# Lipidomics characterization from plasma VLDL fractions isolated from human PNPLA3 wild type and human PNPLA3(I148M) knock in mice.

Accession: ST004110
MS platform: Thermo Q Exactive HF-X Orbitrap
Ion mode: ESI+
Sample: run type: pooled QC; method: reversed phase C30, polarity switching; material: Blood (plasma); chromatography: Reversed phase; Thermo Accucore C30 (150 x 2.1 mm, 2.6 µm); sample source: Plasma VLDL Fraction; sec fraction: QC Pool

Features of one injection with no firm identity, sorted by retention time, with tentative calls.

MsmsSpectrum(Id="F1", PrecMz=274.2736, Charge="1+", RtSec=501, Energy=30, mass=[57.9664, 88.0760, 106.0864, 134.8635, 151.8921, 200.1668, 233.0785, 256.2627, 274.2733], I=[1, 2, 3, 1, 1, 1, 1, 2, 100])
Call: Tentatively Lauryldiethanolamine, CCCCCCCCCCCCN(CCO)CCO or a related isomer (C16H35NO2, [M+H]+).

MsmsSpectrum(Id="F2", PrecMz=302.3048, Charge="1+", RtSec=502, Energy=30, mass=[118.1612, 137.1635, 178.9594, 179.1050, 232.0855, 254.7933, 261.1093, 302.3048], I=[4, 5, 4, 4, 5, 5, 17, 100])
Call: Ion formula probably C18H40NO2+.

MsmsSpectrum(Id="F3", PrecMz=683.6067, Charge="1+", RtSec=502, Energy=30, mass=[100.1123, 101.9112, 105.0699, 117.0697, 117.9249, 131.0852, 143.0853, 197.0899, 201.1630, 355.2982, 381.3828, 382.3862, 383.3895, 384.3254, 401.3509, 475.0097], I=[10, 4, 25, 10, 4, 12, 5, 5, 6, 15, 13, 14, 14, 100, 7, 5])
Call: Low-mass fragments fit 143.0853 C11H11+, 131.0852 C10H11+, 117.0697 C9H9+, 105.0699 C8H9+, 100.1123 C6H14N+. Ranked ion formulas (unconfirmed): C44H79N2O3+ (54% of fragment height). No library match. The spectrum may be mixed.

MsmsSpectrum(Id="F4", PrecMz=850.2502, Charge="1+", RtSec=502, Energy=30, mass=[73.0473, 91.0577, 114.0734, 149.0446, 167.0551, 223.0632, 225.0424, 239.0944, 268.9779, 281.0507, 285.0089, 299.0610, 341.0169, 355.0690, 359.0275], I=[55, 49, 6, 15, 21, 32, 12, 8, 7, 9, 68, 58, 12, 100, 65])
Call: Likely siloxane background ion. Estimated probability 0.95.

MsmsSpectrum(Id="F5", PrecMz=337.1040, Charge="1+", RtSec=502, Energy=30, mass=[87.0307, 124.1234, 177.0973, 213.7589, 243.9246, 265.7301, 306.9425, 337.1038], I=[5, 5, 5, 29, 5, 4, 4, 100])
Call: Composition C18H18NaO5+; not identified further. This ion alone may not settle the call.

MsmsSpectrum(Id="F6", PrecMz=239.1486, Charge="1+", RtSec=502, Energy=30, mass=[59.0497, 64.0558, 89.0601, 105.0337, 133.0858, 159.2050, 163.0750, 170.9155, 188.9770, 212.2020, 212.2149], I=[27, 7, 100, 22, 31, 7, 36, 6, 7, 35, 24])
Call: Tentatively pentaethylene glycol, OCCOCCOCCOCCOCCO (C10H22O6, [M+H]+). The call may need more than this one scan. Estimated probability 0.60.
Peak formulas, by exact mass: 59.0497 = C3H7O+; 89.0601 = C4H9O2+; 105.0337 = C7H5O+; 133.0858 = C6H13O3+
Possible structures for C10H22O6 [M+H]+ (probability): pentaethylene glycol, OCCOCCOCCOCCOCCO 60%; other 40%

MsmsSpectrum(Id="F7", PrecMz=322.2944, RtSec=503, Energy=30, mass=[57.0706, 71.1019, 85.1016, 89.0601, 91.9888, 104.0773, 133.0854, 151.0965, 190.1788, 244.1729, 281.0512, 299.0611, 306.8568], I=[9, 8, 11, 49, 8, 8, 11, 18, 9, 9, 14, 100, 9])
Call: Low-mass fragments fit 151.0965 C6H15O4+, 89.0601 C4H9O2+, 85.1016 C6H13+. Commonly read as 89.0601 (polyethylene glycol unit), though other structures fit. No confident formula. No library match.

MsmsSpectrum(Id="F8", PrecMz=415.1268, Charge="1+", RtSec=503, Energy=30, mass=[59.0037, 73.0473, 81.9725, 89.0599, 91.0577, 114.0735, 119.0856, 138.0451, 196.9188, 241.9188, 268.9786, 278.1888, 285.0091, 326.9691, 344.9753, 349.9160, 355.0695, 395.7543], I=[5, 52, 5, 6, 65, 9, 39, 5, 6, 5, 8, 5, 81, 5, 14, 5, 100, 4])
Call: Likely siloxane background ion. Estimated probability 0.95.

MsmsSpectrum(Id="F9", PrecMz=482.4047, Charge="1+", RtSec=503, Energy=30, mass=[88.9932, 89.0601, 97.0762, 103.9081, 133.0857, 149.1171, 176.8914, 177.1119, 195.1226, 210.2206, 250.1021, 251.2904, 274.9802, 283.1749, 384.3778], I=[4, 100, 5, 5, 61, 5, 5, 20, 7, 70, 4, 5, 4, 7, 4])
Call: Likely formula C25H52O7 ([M+NH4]+, ion C25H56NO7+). Likely class: Organooxygen compounds. Estimated probability 0.83.
Peak formulas, by exact mass: 149.1171 = C7H17O3+; 195.1226 = C8H19O5+; 283.1749 = C12H27O7+
Possible structures for C25H52O7 [M+NH4]+ (probability): CCCCCCCCCCCCCOCCOCCOCCOCCOCCOCCO 27%; CCCCCCCCCCCC(C)OCCOCCOCCOCCOCCOCCO (in silico) 8%; other 65%

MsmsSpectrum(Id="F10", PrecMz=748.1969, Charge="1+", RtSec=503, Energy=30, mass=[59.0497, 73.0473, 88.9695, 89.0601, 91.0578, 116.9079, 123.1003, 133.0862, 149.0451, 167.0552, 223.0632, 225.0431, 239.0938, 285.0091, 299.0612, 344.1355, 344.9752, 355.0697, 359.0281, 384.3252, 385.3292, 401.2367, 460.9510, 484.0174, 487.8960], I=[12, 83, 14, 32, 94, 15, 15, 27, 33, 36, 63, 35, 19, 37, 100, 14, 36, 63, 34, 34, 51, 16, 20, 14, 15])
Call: Likely siloxane background ion. Estimated probability 0.95.

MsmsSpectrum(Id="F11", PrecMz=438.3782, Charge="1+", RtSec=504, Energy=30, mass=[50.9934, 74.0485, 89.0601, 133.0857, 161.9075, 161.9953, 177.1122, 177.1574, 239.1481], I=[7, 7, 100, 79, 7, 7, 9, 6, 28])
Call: Likely formula C23H48O6 ([M+NH4]+, ion C23H52NO6+). Likely class: Organooxygen compounds. Estimated probability 0.88.
Possible structures for C23H48O6 [M+NH4]+ (probability): 2-[2-[2-[2-(2-tridecoxyethoxy)ethoxy]ethoxy]ethoxy]ethanol, CCCCCCCCCCCCCOCCOCCOCCOCCOCCO 13%; CCCCCCCCCCCC(C)OCCOCCOCCOCCOCCO (in silico) 8%; CCCCCCCC(CCCCC)OCCOCCOCCOCCOCCO 3%; other 76%

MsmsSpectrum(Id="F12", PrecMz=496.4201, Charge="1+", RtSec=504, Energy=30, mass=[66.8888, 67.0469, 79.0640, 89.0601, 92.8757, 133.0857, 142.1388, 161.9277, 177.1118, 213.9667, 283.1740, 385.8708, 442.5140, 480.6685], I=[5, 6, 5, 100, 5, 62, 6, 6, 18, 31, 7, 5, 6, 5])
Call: Ion formula probably C26H58NO7+. The call may need more than this one scan. Estimated probability 0.82.
Possible structures for C26H54O7 [M+NH4]+ (probability): 3,6,9,12,15,18-Hexaoxadotriacontan-1-ol, CCCCCCCCCCCCCCOCCOCCOCCOCCOCCOCCO 27%; other 73%

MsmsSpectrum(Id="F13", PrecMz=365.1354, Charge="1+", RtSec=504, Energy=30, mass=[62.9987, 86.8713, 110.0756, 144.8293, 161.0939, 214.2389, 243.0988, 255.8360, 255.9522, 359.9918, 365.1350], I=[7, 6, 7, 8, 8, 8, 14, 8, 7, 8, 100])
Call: Ion formula probably C20H22NaO5+. This ion alone may not settle the call.

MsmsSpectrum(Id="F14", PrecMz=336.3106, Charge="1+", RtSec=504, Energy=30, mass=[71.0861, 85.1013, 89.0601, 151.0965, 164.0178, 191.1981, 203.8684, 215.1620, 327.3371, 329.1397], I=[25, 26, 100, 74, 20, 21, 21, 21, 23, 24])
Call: Tentatively Triethylene Glycol Monododecyl Ether, CCCCCCCCCCCCOCCOCCOCCO or a related isomer (C18H38O4, [M+NH4]+). Estimated probability 0.51.
Peak formulas, by exact mass: 71.0861 = C5H11+; 85.1013 = C6H13+; 151.0965 = C6H15O4+
Possible structures for C18H38O4 [M+NH4]+ (probability): Triethylene Glycol Monododecyl Ether, CCCCCCCCCCCCOCCOCCOCCO 51%; other 49%

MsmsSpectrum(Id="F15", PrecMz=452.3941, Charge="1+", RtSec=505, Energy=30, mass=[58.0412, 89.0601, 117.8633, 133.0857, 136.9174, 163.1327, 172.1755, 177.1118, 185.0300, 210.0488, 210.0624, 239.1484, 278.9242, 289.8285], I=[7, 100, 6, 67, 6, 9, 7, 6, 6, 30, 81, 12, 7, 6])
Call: Ion formula probably C24H54NO6+. The call may need more than this one scan. Estimated probability 0.71.
Peak formulas, by exact mass: 163.1327 = C8H19O3+; 239.1484 = C10H23O6+
Possible structures for C24H50O6 [M+NH4]+ (probability): CCCCCCCCCCCCCCOCCOCCOCCOCCOCCO 39%; other 61%

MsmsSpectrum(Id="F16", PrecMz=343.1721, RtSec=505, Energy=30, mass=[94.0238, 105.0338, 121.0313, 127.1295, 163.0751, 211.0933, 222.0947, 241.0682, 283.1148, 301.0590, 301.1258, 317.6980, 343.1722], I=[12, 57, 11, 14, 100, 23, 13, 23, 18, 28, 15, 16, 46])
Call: Neutral losses: C3H6 to 301.1258. Ranked ion formulas (unconfirmed): C21H27O2S+ (52% of fragment height); C15H28NaO7+ (52% of fragment height). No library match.

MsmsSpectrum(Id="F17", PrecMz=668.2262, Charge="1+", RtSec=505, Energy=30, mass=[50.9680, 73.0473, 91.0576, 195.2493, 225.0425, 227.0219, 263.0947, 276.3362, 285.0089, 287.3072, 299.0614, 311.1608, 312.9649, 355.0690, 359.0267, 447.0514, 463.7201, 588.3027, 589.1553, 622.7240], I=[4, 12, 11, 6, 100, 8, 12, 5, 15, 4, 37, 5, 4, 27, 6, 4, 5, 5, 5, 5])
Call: Likely siloxane background ion. Estimated probability 0.95.

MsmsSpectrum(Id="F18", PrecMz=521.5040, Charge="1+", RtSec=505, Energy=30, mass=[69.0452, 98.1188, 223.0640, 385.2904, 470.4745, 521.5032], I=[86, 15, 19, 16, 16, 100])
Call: Low-mass fragments fit 69.0452 C3H5N2+. Ranked ion formulas (unconfirmed): C33H65N2O2+ (36% of fragment height). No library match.

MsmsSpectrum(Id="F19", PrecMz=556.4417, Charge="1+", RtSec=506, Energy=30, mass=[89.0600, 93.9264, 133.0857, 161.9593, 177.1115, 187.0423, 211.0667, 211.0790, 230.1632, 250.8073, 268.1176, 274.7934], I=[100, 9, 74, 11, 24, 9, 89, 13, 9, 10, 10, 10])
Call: Tentatively Octaethylene glycol monododecyl ether, CCCCCCCCCCCCOCCOCCOCCOCCOCCOCCOCCOCCO or a related isomer (C28H58O9, [M+NH4]+). Estimated probability 0.53.
Peak formulas, by exact mass: 89.0600 = C4H9O2+; 133.0857 = C6H13O3+; 177.1115 = C8H17O4+
Possible structures for C28H58O9 [M+NH4]+ (probability): Octaethylene glycol monododecyl ether, CCCCCCCCCCCCOCCOCCOCCOCCOCCOCCOCCOCCO 39%; CCCCCCOCCOCCOCCOCCOCCOCCOCCOCCOCCCCCC 8%; CCCCCCCOCCOCCOCCOCCOCCOCCOCCOCCOCCCCC 6%; other 47%
